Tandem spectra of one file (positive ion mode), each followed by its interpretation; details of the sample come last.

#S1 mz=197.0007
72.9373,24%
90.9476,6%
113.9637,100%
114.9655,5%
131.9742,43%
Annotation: Reads as inorganic or metal-containing ion. Retention time: 12.1 min.

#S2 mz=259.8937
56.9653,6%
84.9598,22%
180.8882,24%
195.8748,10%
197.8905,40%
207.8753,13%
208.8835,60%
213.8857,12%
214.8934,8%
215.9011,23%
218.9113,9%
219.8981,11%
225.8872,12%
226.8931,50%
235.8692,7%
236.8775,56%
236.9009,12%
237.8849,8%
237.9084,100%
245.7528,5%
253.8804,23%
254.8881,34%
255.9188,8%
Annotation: Reads as inorganic or metal-containing ion. Retention time: 12.1 min.

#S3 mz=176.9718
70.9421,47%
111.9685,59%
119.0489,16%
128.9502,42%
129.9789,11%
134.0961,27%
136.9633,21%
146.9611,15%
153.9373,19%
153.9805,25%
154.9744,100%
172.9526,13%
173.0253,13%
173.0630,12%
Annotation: Reads as inorganic or metal-containing ion. Retention time: 12.1 min.

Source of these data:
Acquired on: Q Exactive
Method: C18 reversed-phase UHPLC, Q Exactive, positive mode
Run type: blank
Project: SEED - Rat Cecum
